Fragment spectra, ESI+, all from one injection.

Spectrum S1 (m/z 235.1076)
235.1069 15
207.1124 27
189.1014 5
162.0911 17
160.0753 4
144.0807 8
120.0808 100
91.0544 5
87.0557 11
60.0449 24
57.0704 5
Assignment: Tentatively CYCLO(-PHE-SER), O=C1NC(Cc2ccccc2)C(=O)NC1CO or a related isomer (C12H14N2O3, [M+H]+). Retention 78 s.
Peak assignments: m/z 57.0704 C4H9+; m/z 60.0449 C2H6NO+; m/z 87.0557 C3H7N2O+; m/z 91.0544 C7H7+; m/z 120.0808 C8H10N+; m/z 144.0807 C10H10N+ (loss of C2H5NO3); m/z 160.0753 C10H10NO+ (loss of C2H5NO2); m/z 162.0911 C10H12NO+ (loss of C2H3NO2); m/z 207.1124 C11H15N2O2+ (loss of CO); m/z 235.1069 C12H15N2O3+ (precursor)
Ranked candidates: CYCLO(-PHE-SER), O=C1NC(Cc2ccccc2)C(=O)NC1CO as [M+H]+, p=0.62; Ser-phe, NC(CO)C(=O)NC(Cc1ccccc1)C(=O)O as [M+H-H2O]+, p=0.06; not listed, p=0.32

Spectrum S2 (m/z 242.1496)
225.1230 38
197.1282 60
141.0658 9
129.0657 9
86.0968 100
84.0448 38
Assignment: Tentatively CC(C)CC1NC(=O)C(CCC(N)=O)NC1=O or a related isomer (C11H19N3O3, [M+H]+). Likely class: Carboxylic acids and derivatives. Retention 78 s.
Peak assignments: m/z 84.0448 C4H6NO+; m/z 86.0968 C5H12N+; m/z 129.0657 C5H9N2O2+; m/z 141.0658 C6H9N2O2+; m/z 197.1282 C10H17N2O2+ (loss of CH3NO); m/z 225.1230 C11H17N2O3+ (loss of NH3)
Ranked candidates for C11H19N3O3 [M+H]+: CC(C)CC1NC(=O)C(CCC(N)=O)NC1=O, p=0.64; 3-(5-butan-2-yl-3,6-dioxopiperazin-2-yl)propanamide, CCC(C)C1NC(=O)C(CCC(N)=O)NC1=O (in silico), p=0.03; not listed, p=0.33

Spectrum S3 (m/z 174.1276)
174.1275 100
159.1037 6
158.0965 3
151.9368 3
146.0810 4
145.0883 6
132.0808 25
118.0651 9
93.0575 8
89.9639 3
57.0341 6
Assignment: [M+H]+ of C12H15N; best candidate, uncertain: 2,2,4-Trimethyl-1,2-dihydroquinoline, CC1=CC(C)(C)Nc2ccccc21. Retention 79 s.
Peak assignments: m/z 93.0575 C6H7N+•; m/z 118.0651 C8H8N+ (loss of C4H8); m/z 132.0808 C9H10N+ (loss of C3H6); m/z 145.0883 C10H11N+•; m/z 158.0965 C11H12N+ (loss of CH4); m/z 159.1037 C11H13N+•; m/z 174.1275 C12H16N+ (precursor)
Ranked candidates for C12H15N [M+H]+: 2,2,4-Trimethyl-1,2-dihydroquinoline, CC1=CC(C)(C)Nc2ccccc21, p=0.67; not listed, p=0.33

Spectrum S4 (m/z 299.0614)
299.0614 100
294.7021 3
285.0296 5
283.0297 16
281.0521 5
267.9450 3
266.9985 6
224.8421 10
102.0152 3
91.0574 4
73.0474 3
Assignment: Reads as metal adduct ion. Retention 79 s.

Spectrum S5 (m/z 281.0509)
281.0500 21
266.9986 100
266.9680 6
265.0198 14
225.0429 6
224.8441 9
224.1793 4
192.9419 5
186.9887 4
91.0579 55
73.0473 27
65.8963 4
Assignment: Reads as siloxane background ion. Retention 80 s.

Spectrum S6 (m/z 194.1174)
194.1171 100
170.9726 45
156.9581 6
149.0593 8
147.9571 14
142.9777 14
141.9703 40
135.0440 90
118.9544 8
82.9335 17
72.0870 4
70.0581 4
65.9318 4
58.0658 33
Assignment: Composition C11H16NO2+; not identified further. A better scan would help confirm this. Retention 80 s.

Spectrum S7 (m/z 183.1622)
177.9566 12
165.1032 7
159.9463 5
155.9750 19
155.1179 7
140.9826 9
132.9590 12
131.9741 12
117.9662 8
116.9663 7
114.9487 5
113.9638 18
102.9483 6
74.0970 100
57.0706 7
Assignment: Fragments with one fitting formula: 74.0970 C4H12N+. No confident formula. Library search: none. Retention 81 s.

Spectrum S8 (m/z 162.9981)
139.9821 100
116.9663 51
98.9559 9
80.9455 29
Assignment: Reads as inorganic or metal-containing ion. Retention 82 s.

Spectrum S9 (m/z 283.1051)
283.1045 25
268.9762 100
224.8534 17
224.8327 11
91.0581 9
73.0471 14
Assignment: Composition C14H16N2NaO3+; not identified further. Another ion of the same compound would help confirm this. Some main peaks are unassigned, so the spectrum may be mixed. Retention 82 s.

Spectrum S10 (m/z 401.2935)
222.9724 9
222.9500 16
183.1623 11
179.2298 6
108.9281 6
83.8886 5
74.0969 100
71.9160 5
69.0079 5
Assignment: Fragments with one fitting formula: 74.0969 C4H12N+, 69.0079 C2HN2O+. No confident formula. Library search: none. Retention 83 s.

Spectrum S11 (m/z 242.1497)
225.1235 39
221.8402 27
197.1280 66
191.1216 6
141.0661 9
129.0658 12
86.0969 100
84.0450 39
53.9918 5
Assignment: Tentatively CC(C)CC1NC(=O)C(CCC(N)=O)NC1=O or a related isomer (C11H19N3O3, [M+H]+). Likely class: Carboxylic acids and derivatives. Retention 84 s.
Peak assignments: m/z 84.0450 C4H6NO+; m/z 86.0969 C5H12N+; m/z 129.0658 C5H9N2O2+; m/z 141.0661 C6H9N2O2+; m/z 197.1280 C10H17N2O2+ (loss of CH3NO); m/z 225.1235 C11H17N2O3+ (loss of NH3)
Ranked candidates for C11H19N3O3 [M+H]+: CC(C)CC1NC(=O)C(CCC(N)=O)NC1=O, p=0.62; 3-(5-butan-2-yl-3,6-dioxopiperazin-2-yl)propanamide, CCC(C)C1NC(=O)C(CCC(N)=O)NC1=O (in silico), p=0.03; not listed, p=0.35

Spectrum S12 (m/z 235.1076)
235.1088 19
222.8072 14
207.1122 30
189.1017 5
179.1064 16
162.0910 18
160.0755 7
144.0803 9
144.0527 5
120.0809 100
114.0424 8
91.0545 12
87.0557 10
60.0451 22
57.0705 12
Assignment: Tentatively CYCLO(-PHE-SER), O=C1NC(Cc2ccccc2)C(=O)NC1CO or a related isomer (C12H14N2O3, [M+H]+). Retention 84 s.
Peak assignments: m/z 57.0705 C4H9+; m/z 60.0451 C2H6NO+; m/z 87.0557 C3H7N2O+; m/z 91.0545 C7H7+; m/z 120.0809 C8H10N+; m/z 144.0803 C10H10N+ (loss of C2H5NO3); m/z 160.0755 C10H10NO+ (loss of C2H5NO2); m/z 162.0910 C10H12NO+ (loss of C2H3NO2); m/z 179.1064 C11H15O2+ (loss of CN2O); m/z 189.1017 C11H13N2O+ (loss of CH2O2); m/z 207.1122 C11H15N2O2+ (loss of CO); m/z 235.1088 C12H15N2O3+ (precursor)
Ranked candidates: CYCLO(-PHE-SER), O=C1NC(Cc2ccccc2)C(=O)NC1CO as [M+H]+, p=0.60; Ser-phe, NC(CO)C(=O)NC(Cc1ccccc1)C(=O)O as [M+H-H2O]+, p=0.06; not listed, p=0.34

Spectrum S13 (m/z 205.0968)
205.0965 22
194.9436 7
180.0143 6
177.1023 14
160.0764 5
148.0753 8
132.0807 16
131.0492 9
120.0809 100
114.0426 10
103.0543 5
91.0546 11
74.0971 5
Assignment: Tentatively O=C1CNC(=O)C(Cc2ccccc2)N1 or a related isomer (C11H12N2O2, [M+H]+). Retention 84 s.
Peak assignments: m/z 91.0546 C7H7+; m/z 103.0543 C8H7+; m/z 120.0809 C8H10N+ (loss of C3H3NO2); m/z 131.0492 C9H7O+ (loss of C2H6N2O); m/z 132.0807 C9H10N+ (loss of C2H3NO2); m/z 148.0753 C9H10NO+ (loss of C2H3NO); m/z 160.0764 C10H10NO+ (loss of CH3NO); m/z 177.1023 C10H13N2O+ (loss of CO); m/z 205.0965 C11H13N2O2+ (precursor)
Ranked candidates for C11H12N2O2 [M+H]+: O=C1CNC(=O)C(Cc2ccccc2)N1, p=0.58; not listed, p=0.42

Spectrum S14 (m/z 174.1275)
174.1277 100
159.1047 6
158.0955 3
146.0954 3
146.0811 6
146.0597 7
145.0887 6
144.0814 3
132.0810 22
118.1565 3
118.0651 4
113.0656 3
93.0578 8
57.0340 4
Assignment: [M+H]+ of C12H15N, probably 2,2,4-Trimethyl-1,2-dihydroquinoline, CC1=CC(C)(C)Nc2ccccc21. Retention 84 s.
Peak assignments: m/z 93.0578 C6H7N+•; m/z 118.0651 C8H8N+ (loss of C4H8); m/z 132.0810 C9H10N+ (loss of C3H6); m/z 144.0814 C10H10N+ (loss of C2H6); m/z 145.0887 C10H11N+•; m/z 159.1047 C11H13N+•; m/z 174.1277 C12H16N+ (precursor)
Ranked candidates for C12H15N [M+H]+: 2,2,4-Trimethyl-1,2-dihydroquinoline, CC1=CC(C)(C)Nc2ccccc21, p=0.75; not listed, p=0.25

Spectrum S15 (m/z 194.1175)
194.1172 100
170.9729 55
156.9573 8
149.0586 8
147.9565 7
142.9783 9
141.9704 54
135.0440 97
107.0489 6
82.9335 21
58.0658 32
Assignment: Composition C11H16NO2+; not identified further. A better scan would help confirm this. Retention 85 s.

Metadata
Source: Escherichia coli
Acquired on: Q Exactive HF
Preparation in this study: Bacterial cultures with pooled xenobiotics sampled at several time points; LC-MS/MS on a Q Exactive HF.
Method: Q Exactive HF
Time: time point 2
Title: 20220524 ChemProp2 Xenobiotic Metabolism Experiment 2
